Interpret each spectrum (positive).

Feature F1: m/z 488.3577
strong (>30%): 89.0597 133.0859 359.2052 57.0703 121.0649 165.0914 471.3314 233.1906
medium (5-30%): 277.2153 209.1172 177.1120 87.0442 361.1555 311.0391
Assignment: Likely CC(C)(C)CC(C)(C)c1ccc(OCCOCCOCCOCCOCCOCCO)cc1 (C26H46O7, [M+NH4]+). Likely class: Benzene and substituted derivatives. Estimated probability 0.78. Observed at 8.0 min.
Ranked candidates for C26H46O7 [M+NH4]+: 0.78 CC(C)(C)CC(C)(C)c1ccc(OCCOCCOCCOCCOCCOCCO)cc1 | 0.22 not listed
Fragment ions: 57.0703 = C4H9+ (piece *C(C)(C)C) | 87.0442 = C4H7O2+ | 121.0649 = C8H9O+ | 165.0914 = C10H13O2+ | 209.1172 = C12H17O3+ | 233.1906 = C16H25O+ (piece *CCOc1ccc(C(C)(C)CC(C)(C)C)cc1) | 359.2052 = C18H31O7+ (piece *c1ccc(OCCOCCOCCOCCOCCOCCO)cc1) | 471.3314 = C26H47O7+ loss of NH3

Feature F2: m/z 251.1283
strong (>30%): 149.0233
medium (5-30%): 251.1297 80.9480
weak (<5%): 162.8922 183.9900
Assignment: Ranked ion formulas (unconfirmed): C14H19O4+ (48% of fragment height). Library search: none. Observed at 8.2 min.

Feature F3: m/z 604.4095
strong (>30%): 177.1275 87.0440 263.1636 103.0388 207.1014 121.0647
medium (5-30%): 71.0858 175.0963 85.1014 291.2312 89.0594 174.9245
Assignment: Ranked ion formulas (unconfirmed): C37H54N3O4+ (96% of fragment height). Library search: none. Observed at 8.3 min.

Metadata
Mass spectrometer: Q Exactive
Preparation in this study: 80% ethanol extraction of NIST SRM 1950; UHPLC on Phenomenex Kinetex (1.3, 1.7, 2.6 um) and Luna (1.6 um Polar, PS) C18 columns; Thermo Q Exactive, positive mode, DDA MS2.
Study design: NIST SRM-1950 human plasma reference material was extracted with 80% ethanol and run on five different C18 UHPLC columns with a Q-Exactive. The design compares column chemistry and particle size across a serial dilution series.
Run type: pooled QC
Method: Luna 1.6 um C18 Polar
Project: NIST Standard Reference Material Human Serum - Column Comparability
Tags: GNPS, NIST, Serum, Chromatography
